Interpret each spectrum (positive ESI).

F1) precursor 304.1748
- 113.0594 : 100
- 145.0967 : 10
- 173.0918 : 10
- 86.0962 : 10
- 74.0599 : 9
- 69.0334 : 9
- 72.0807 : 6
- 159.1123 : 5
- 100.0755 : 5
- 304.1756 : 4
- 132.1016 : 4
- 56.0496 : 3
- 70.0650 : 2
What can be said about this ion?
[M+NH4]+ of C14H22O6; best candidate, uncertain: C=C(C)C(=O)OCCOCCOCCOC(=O)C(=C)C. Confidence 0.70. Retention 2.0 min.
Possible structures for C14H22O6 [M+NH4]+ (probability): C=C(C)C(=O)OCCOCCOCCOC(=O)C(=C)C, p=0.70 | something else, p=0.30
Annotated peaks: 69.0334 C4H5O+ | 113.0594 C6H9O2+ loss of C8H17NO4 | 304.1756 C14H26NO6+ precursor

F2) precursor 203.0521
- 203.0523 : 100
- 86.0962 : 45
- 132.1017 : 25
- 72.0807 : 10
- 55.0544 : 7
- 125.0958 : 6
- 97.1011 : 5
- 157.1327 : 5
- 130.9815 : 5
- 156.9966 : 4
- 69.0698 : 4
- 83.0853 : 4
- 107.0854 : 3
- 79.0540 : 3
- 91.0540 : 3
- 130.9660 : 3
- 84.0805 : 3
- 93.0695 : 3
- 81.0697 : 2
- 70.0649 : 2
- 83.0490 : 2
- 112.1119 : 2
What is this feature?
Low-mass fragments fit 91.0540 C7H7+, 79.0540 C6H7+. Formula: undetermined. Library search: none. Retention 2.0 min.

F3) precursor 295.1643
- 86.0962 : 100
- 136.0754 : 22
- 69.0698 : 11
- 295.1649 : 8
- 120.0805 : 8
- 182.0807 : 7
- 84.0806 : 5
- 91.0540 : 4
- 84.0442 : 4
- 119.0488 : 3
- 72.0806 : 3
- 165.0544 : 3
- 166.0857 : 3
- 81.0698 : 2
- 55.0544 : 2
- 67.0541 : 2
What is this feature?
[M+H]+ of C15H22N2O4; a weak lead is H-Leu-Tyr-OH, CC(C)CC(N)C(=O)NC(Cc1ccc(O)cc1)C(=O)O or something close to it. Class: Carboxylic acids and derivatives. Confidence 0.54. Retention 2.0 min.
Possible structures for C15H22N2O4 [M+H]+ (probability): H-Leu-Tyr-OH, CC(C)CC(N)C(=O)NC(Cc1ccc(O)cc1)C(=O)O, p=0.54 | Ile-Tyr, CCC(C)C(N)C(=O)NC(Cc1ccc(O)cc1)C(=O)O, p=0.11 | something else, p=0.35
Annotated peaks: 69.0698 C5H9+ | 84.0806 C5H10N+ | 86.0962 C5H12N+ | 120.0805 C8H10N+ loss of C7H13NO4 | 136.0754 C8H10NO+ loss of C7H13NO3 | 182.0807 C9H12NO3+ loss of C6H11NO | 295.1649 C15H23N2O4+ precursor

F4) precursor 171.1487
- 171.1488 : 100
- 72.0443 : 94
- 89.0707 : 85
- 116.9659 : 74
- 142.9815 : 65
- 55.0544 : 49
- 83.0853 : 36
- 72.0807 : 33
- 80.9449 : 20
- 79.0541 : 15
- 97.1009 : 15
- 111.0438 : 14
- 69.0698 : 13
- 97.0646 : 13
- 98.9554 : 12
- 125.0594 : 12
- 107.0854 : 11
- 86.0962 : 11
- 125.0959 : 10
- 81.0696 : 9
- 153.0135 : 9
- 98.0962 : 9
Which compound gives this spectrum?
C9H19N2O+; most likely C9H18N2O as [M+H]+. No structure assigned. Confidence 0.83. Retention 2.0 min.
Possible structures for C9H18N2O [M+H]+ (probability): 3-Cyclohexyl-1,1-dimethylurea, CN(C)C(=O)NC1CCCCC1, p=0.15 | something else, p=0.85
Annotated peaks: 55.0544 C4H7+ loss of C5H12N2O | 69.0698 C5H9+ loss of C4H10N2O | 72.0443 C3H6NO+ loss of C6H13N | 72.0807 C4H10N+ loss of C5H9NO | 79.0541 C6H7+ loss of C3H12N2O | 81.0696 C6H9+ loss of C3H10N2O | 83.0853 C6H11+ loss of C3H8N2O | 86.0962 C5H12N+ loss of C4H7NO | 89.0707 C3H9N2O+ loss of C6H10 | 97.0646 C6H9O+ loss of C3H10N2 | 97.1009 C7H13+ loss of C2H6N2O | 98.0962 C6H12N+ loss of C3H7NO | 107.0854 C8H11+ loss of CH8N2O | 125.0959 C8H13O+ loss of CH6N2 | 171.1488 C9H19N2O+ precursor

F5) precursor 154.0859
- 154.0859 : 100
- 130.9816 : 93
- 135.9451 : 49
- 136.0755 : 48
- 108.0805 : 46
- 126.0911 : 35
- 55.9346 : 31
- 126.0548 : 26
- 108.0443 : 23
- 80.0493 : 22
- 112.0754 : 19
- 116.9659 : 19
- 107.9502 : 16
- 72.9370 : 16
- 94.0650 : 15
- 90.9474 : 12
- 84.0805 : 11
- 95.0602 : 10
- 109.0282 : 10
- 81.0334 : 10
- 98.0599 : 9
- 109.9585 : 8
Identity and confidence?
Composition C8H12NO2+; not identified further. Confidence 0.99. Retention 2.0 min.
Possible structures for C8H13NO3 [M+H-H2O]+ (probability): 4-oxo-4-pyrrolidin-2-ylbutanoic acid, O=C(O)CCC(=O)C1CCCN1, p=0.10 | something else, p=0.90
Annotated peaks: 80.0493 C5H6N+ loss of C3H6O2 | 81.0334 C5H5O+ loss of C3H7NO | 84.0805 C5H10N+ loss of C3H2O2 | 94.0650 C6H8N+ loss of C2H4O2 | 98.0599 C5H8NO+ loss of C3H4O | 108.0443 C6H6NO+ loss of C2H6O | 108.0805 C7H10N+ loss of CH2O2 | 109.0282 C6H5O2+ loss of C2H7N | 112.0754 C6H10NO+ loss of C2H2O | 126.0548 C6H8NO2+ loss of C2H4 | 126.0911 C7H12NO+ loss of CO | 136.0755 C8H10NO+ loss of H2O | 154.0859 C8H12NO2+ precursor

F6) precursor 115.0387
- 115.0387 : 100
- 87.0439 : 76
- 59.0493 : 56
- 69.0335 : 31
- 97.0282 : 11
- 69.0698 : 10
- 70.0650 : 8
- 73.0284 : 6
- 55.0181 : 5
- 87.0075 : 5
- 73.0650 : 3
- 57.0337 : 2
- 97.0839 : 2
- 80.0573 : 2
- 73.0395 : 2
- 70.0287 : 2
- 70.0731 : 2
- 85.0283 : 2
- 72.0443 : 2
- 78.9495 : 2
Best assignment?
Neutral losses: H2O to 97.0282, CO to 87.0439, CH2O2 to 69.0335. Low-mass fragments fit 97.0282 C5H5O2+, 87.0439 C4H7O2+, 87.0075 C3H3O3+, 73.0284 C3H5O2+, 69.0335 C4H5O+, 59.0493 C3H7O+, 55.0181 C3H3O+. Formula: undetermined. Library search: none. Retention 2.0 min.

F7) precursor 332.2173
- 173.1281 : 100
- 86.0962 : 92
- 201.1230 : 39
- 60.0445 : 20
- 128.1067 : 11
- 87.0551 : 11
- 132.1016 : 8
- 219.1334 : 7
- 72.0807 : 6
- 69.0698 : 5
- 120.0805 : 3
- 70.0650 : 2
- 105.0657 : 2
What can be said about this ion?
[M+H]+ of C15H29N3O5; a weak lead is Ser-Ile-Leu, CCC(C)C(NC(=O)C(N)CO)C(=O)NC(CC(C)C)C(=O)O or something close to it. Class: Carboxylic acids and derivatives. Confidence 0.51. Retention 2.3 min.
Possible structures for C15H29N3O5 [M+H]+ (probability): Ser-Ile-Ile, CCC(C)C(NC(=O)C(NC(=O)C(N)CO)C(C)CC)C(=O)O, p=0.16 | Ser-Ile-Leu, CCC(C)C(NC(=O)C(N)CO)C(=O)NC(CC(C)C)C(=O)O, p=0.10 | Ser-Leu-Leu, CC(C)CC(NC(=O)C(CC(C)C)NC(=O)C(N)CO)C(=O)O, p=0.04 | Ser-Leu-Ile, CCC(C)C(NC(=O)C(CC(C)C)NC(=O)C(N)CO)C(=O)O, p=0.04 | something else, p=0.66
Annotated peaks: 60.0445 C2H6NO+ | 69.0698 C5H9+ | 72.0807 C4H10N+ | 86.0962 C5H12N+ | 87.0551 C3H7N2O+ | 128.1067 C7H14NO+ | 132.1016 C6H14NO2+ | 173.1281 C8H17N2O2+ loss of C7H13NO3 | 201.1230 C9H17N2O3+ loss of C6H13NO2 | 219.1334 C9H19N2O4+ loss of C6H11NO

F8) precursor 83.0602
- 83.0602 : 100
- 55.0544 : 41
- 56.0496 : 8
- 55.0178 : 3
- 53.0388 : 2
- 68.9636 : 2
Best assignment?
C4H7N2+; most likely C4H6N2 as [M+H]+. No structure assigned. Retention 2.4 min.

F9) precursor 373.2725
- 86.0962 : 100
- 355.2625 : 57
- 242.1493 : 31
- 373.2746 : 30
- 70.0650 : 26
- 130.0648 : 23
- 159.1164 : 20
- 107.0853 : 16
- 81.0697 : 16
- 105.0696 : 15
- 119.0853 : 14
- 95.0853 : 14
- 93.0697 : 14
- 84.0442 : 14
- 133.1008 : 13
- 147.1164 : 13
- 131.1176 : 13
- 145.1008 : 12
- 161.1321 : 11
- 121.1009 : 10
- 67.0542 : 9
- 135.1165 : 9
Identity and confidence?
Neutral losses: H2O to 355.2625. Low-mass fragments fit 161.1321 C12H17+, 159.1164 C12H15+, 147.1164 C11H15+, 145.1008 C11H13+, 135.1165 C10H15+, 133.1008 C10H13+, 131.1176 C6H15N2O+, 130.0648 C9H8N+, 121.1009 C9H13+, 119.0853 C9H11+, 107.0853 C8H11+, 105.0696 C8H9+, 95.0853 C7H11+, 93.0697 C7H9+, 86.0962 C5H12N+, 84.0442 C4H6NO+, 81.0697 C6H9+, 70.0650 C4H8N+, 67.0542 C5H7+. Commonly read as 130.0648 (indole methylene), 86.0962 (leucine or isoleucine immonium), 70.0650 (proline immonium), though other structures fit. Formula: undetermined. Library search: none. Retention 2.6 min.

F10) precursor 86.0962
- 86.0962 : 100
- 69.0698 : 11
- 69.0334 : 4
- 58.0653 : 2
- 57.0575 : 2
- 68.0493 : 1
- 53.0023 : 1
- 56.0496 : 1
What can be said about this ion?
C5H12N+; most likely C5H11N as [M+H]+. No structure assigned. Confidence 0.80. Retention 2.7 min.
Possible structures for C5H11N [M+H]+ (probability): pentan-2-imine, CCCC(C)=N, p=0.15 | Piperidine, C1CCNCC1, p=0.10 | something else, p=0.75
Annotated peaks: 56.0496 C3H6N+ loss of C2H6 | 58.0653 C3H8N+ loss of C2H4 | 69.0698 C5H9+ loss of NH3 | 86.0962 C5H12N+ precursor

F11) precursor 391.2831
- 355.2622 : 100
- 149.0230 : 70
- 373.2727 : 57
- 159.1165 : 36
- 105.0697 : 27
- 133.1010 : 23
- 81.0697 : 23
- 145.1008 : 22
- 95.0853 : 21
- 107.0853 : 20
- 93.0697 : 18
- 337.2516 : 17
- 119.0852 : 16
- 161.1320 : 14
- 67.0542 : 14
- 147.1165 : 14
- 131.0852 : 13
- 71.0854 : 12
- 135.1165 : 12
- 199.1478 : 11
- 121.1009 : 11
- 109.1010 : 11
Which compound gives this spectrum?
Likely 12-Ketolithocholic acid, CC(CCC(=O)O)C1CCC2C3CCC4CC(O)CCC4(C)C3CC(=O)C12C or a close isomer (C24H38O4, [M+H]+). Class: Steroids and steroid derivatives. Confidence 0.74. Retention 2.8 min.
Possible structures for C24H38O4 [M+H]+ (probability): 12-Ketolithocholic acid, CC(CCC(=O)O)C1CCC2C3CCC4CC(O)CCC4(C)C3CC(=O)C12C, p=0.28 | 3beta-Hydroxy-11-oxo-5beta-cholan-24-oic Acid, CC(CCC(=O)O)C1CCC2C3CCC4CC(O)CCC4(C)C3C(=O)CC12C, p=0.12 | 3alpha,7beta-Dihydroxy-5beta-chol-22-en-24-oic Acid, CC(C=CC(=O)O)C1CCC2C3C(O)CC4CC(O)CCC4(C)C3CCC12C, p=0.06 | 7beta-Hydroxy-12-oxo-5beta-cholan-24-oic Acid, CC(CCC(=O)O)C1CCC2C3C(O)CC4CCCCC4(C)C3CC(=O)C12C, p=0.05 | something else, p=0.49
Annotated peaks: 67.0542 C5H7+ | 71.0854 C5H11+ | 81.0697 C6H9+ | 93.0697 C7H9+ | 95.0853 C7H11+ | 105.0697 C8H9+ | 107.0853 C8H11+ | 109.1010 C8H13+ | 119.0852 C9H11+ | 121.1009 C9H13+ | 131.0852 C10H11+ | 133.1010 C10H13+ | 135.1165 C10H15+ | 145.1008 C11H13+ | 147.1165 C11H15+ | 149.0230 C8H5O3+ | 159.1165 C12H15+ | 161.1320 C12H17+ | 199.1478 C15H19+ loss of C9H20O4 | 337.2516 C24H33O+ loss of 3 H2O | 355.2622 C24H35O2+ loss of 2 H2O | 373.2727 C24H37O3+ loss of H2O

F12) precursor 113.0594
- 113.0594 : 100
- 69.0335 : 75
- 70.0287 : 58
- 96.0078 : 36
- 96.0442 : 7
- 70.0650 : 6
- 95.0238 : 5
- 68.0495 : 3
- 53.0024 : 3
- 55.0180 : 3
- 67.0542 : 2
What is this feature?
Composition C6H9O2+; not identified further. Retention 2.8 min.

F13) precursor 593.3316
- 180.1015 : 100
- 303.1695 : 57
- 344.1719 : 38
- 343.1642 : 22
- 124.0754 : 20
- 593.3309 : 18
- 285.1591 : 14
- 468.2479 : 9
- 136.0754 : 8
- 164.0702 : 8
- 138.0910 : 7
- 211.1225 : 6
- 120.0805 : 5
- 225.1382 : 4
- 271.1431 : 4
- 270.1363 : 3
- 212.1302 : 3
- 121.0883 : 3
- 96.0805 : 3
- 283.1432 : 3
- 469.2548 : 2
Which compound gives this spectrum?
Likely Urobilinogen, CCC1=C(C)C(Cc2[nH]c(Cc3[nH]c(CC4NC(=O)C(C)=C4CC)c(C)c3CCC(=O)O)c(CCC(=O)O)c2C)NC1=O (C33H44N4O6, [M+H]+). Class: Tetrapyrroles and derivatives. Confidence 0.70. Retention 2.8 min.
Possible structures for C33H44N4O6 [M+H]+ (probability): Urobilinogen, CCC1=C(C)C(Cc2[nH]c(Cc3[nH]c(CC4NC(=O)C(C)=C4CC)c(C)c3CCC(=O)O)c(CCC(=O)O)c2C)NC1=O, p=0.70 | CCC1=C(C)C(Cc2[nH]c(Cc3[nH]c(CC4NC(=O)C(CC)=C4C)c(C)c3CCC(=O)O)c(CCC(=O)O)c2C)NC1=O, p=0.06 | something else, p=0.24
Annotated peaks: 120.0805 C8H10N+ | 124.0754 C7H10NO+ | 136.0754 C8H10NO+ | 138.0910 C8H12NO+ | 164.0702 C9H10NO2+ | 180.1015 C10H14NO2+ | 211.1225 C14H15N2+ | 225.1382 C15H17N2+ | 285.1591 C17H21N2O2+ | 303.1695 C17H23N2O3+ | 343.1642 C19H23N2O4+ | 344.1719 C19H24N2O4+• | 468.2479 C26H34N3O5+ loss of C7H11NO | 593.3309 C33H45N4O6+ precursor

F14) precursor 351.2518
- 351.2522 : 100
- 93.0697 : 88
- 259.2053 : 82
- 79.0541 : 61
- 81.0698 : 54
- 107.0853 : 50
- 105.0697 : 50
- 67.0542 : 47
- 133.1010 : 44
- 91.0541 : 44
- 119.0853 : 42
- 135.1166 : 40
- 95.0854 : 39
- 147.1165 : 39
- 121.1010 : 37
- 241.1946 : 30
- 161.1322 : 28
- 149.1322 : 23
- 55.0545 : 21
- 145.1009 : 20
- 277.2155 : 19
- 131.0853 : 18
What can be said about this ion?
C21H35O4+; most likely C21H34O4 as [M+H]+. No structure assigned. Confidence 0.93. Retention 2.9 min.
Annotated peaks: 55.0545 C4H7+ | 67.0542 C5H7+ | 79.0541 C6H7+ | 81.0698 C6H9+ | 91.0541 C7H7+ | 93.0697 C7H9+ | 95.0854 C7H11+ | 105.0697 C8H9+ | 107.0853 C8H11+ | 119.0853 C9H11+ | 121.1010 C9H13+ | 131.0853 C10H11+ | 133.1010 C10H13+ | 135.1166 C10H15+ | 145.1009 C11H13+ | 147.1165 C11H15+ | 149.1322 C11H17+ | 161.1322 C12H17+ loss of C9H18O4 | 241.1946 C18H25+ loss of C3H10O4 | 259.2053 C18H27O+ loss of C3H8O3 | 277.2155 C18H29O2+ loss of C3H6O2 | 351.2522 C21H35O4+ precursor

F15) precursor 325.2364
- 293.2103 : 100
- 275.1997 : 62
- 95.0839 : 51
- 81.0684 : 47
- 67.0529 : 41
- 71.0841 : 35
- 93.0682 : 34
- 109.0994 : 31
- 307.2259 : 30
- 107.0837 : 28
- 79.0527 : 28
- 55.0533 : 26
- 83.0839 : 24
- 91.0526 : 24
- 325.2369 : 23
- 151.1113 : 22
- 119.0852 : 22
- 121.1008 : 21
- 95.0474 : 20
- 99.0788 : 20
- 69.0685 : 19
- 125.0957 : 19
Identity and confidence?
Composition C19H33O4+; not identified further. This scan alone may not settle the call. Retention 2.9 min.

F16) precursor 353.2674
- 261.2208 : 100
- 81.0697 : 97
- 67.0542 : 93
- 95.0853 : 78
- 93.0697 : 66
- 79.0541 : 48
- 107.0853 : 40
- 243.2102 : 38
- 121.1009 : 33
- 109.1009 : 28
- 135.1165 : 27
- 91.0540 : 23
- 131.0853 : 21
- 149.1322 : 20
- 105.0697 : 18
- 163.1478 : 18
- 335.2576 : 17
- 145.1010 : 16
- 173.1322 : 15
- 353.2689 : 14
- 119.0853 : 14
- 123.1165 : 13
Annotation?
Tentatively the lipid MG 18:3 (C21H36O4, [M+H]+). Confidence 0.57. Retention 2.9 min.
Annotated peaks: 67.0542 C5H7+ | 79.0541 C6H7+ | 81.0697 C6H9+ | 91.0540 C7H7+ | 93.0697 C7H9+ | 95.0853 C7H11+ | 105.0697 C8H9+ | 107.0853 C8H11+ | 109.1009 C8H13+ | 119.0853 C9H11+ | 121.1009 C9H13+ | 123.1165 C9H15+ | 131.0853 C10H11+ | 135.1165 C10H15+ | 145.1010 C11H13+ | 149.1322 C11H17+ | 163.1478 C12H19+ loss of C9H18O4 | 173.1322 C13H17+ loss of C8H20O4 | 243.2102 C18H27+ loss of C3H10O4 | 261.2208 C18H29O+ loss of C3H8O3 | 335.2576 C21H35O3+ loss of H2O | 353.2689 C21H37O4+ precursor

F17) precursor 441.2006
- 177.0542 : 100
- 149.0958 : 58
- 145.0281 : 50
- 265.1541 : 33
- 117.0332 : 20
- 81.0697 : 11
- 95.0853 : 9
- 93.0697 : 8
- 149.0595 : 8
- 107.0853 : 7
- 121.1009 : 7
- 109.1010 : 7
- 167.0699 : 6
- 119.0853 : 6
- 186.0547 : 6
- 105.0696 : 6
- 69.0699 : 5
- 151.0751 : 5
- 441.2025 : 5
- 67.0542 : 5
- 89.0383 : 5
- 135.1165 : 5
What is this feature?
Likely Diferuloyl putrescine, COc1cc(C=CC(=O)NCCCCNC(=O)C=Cc2ccc(O)c(OC)c2)ccc1O (C24H28N2O6, [M+H]+). Class: Cinnamic acids and derivatives. Confidence 0.79. Retention 3.0 min.
Possible structures for C24H28N2O6 [M+H]+ (probability): Diferuloyl putrescine, COc1cc(C=CC(=O)NCCCCNC(=O)C=Cc2ccc(O)c(OC)c2)ccc1O, p=0.79 | something else, p=0.21
Annotated peaks: 67.0542 C5H7+ | 69.0699 C5H9+ | 81.0697 C6H9+ | 89.0383 C7H5+ | 93.0697 C7H9+ | 95.0853 C7H11+ | 105.0696 C8H9+ | 107.0853 C8H11+ | 109.1010 C8H13+ | 117.0332 C8H5O+ | 119.0853 C9H11+ | 121.1009 C9H13+ | 135.1165 C10H15+ | 145.0281 C9H5O2+ | 149.0595 C9H9O2+ | 149.0958 C10H13O+ | 151.0751 C9H11O2+ | 167.0699 C9H11O3+ | 177.0542 C10H9O3+ feruloyl acylium | 186.0547 C11H8NO2+ | 265.1541 C14H21N2O3+ loss of C10H8O3 | 441.2025 C24H29N2O6+ precursor

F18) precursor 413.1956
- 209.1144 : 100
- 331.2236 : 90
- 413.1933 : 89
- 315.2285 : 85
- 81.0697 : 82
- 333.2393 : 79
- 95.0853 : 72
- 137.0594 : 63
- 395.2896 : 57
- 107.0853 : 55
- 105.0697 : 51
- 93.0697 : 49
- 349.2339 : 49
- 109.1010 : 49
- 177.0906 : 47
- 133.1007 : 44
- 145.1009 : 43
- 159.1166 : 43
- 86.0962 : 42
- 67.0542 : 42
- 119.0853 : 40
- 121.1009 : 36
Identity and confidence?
Neutral losses: SO3 to 333.2393. Low-mass fragments fit 159.1166 C12H15+, 145.1009 C11H13+, 137.0594 C8H9O2+, 133.1007 C10H13+, 121.1009 C9H13+, 119.0853 C9H11+, 109.1010 C8H13+, 107.0853 C8H11+, 105.0697 C8H9+, 95.0853 C7H11+, 93.0697 C7H9+, 86.0962 C5H12N+, 81.0697 C6H9+, 67.0542 C5H7+. Commonly read as 86.0962 (leucine or isoleucine immonium), though other structures fit. Formula: undetermined. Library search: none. Retention 3.0 min.

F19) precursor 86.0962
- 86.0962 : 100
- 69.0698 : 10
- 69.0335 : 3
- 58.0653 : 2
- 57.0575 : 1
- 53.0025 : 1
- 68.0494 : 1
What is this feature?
C5H12N+; most likely C5H11N as [M+H]+. No structure assigned. Confidence 0.80. Retention 3.1 min.
Possible structures for C5H11N [M+H]+ (probability): pentan-2-imine, CCCC(C)=N, p=0.07 | Piperidine, C1CCNCC1, p=0.07 | something else, p=0.86
Annotated peaks: 58.0653 C3H8N+ loss of C2H4 | 69.0698 C5H9+ loss of NH3 | 86.0962 C5H12N+ precursor

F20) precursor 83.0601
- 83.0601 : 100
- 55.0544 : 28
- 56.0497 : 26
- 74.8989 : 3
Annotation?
C4H7N2+; most likely C4H6N2 as [M+H]+. No structure assigned. Retention 3.1 min.

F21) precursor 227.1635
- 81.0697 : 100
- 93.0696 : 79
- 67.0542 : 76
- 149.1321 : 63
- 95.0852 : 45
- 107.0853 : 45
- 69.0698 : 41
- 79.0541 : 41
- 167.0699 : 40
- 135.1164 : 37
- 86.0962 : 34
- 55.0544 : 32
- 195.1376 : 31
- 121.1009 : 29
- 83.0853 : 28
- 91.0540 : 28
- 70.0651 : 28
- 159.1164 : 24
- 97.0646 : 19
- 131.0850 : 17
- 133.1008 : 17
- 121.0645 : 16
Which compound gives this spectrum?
Neutral losses: CH4O to 195.1376. Low-mass fragments fit 149.1321 C11H17+, 135.1164 C10H15+, 121.1009 C9H13+, 107.0853 C8H11+, 97.0646 C6H9O+, 95.0852 C7H11+, 93.0696 C7H9+, 83.0853 C6H11+, 81.0697 C6H9+, 79.0541 C6H7+, 69.0698 C5H9+, 67.0542 C5H7+, 55.0544 C4H7+. Formula: undetermined. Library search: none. Retention 3.1 min.

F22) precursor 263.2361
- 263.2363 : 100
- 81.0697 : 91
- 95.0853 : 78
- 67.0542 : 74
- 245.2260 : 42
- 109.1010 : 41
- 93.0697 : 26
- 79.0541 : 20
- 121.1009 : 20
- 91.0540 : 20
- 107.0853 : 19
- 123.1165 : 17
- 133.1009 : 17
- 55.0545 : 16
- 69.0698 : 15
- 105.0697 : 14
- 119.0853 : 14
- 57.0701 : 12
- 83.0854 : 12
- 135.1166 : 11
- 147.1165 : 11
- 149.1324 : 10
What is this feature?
Composition C18H31O+; not identified further. Confidence 1.00. Retention 3.3 min.
Annotated peaks: 55.0545 C4H7+ | 57.0701 C4H9+ | 67.0542 C5H7+ loss of C13H24O | 69.0698 C5H9+ loss of C13H22O | 79.0541 C6H7+ loss of C12H24O | 81.0697 C6H9+ loss of C12H22O | 83.0854 C6H11+ loss of C12H20O | 91.0540 C7H7+ loss of C11H24O | 93.0697 C7H9+ loss of C11H22O | 95.0853 C7H11+ loss of C11H20O | 105.0697 C8H9+ loss of C10H22O | 107.0853 C8H11+ loss of C10H20O | 109.1010 C8H13+ loss of C10H18O | 119.0853 C9H11+ loss of C9H20O | 121.1009 C9H13+ loss of C9H18O | 123.1165 C9H15+ loss of C9H16O | 133.1009 C10H13+ loss of C8H18O | 135.1166 C10H15+ loss of C8H16O | 147.1165 C11H15+ loss of C7H16O | 149.1324 C11H17+ loss of C7H14O | 245.2260 C18H29+ loss of H2O | 263.2363 C18H31O+ precursor

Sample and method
Source: Mus musculus
MS platform: Q Exactive
Method: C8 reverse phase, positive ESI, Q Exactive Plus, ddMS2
Material: stomach tissue
Dataset: Mice GIMap Stomach Positive
MassIVE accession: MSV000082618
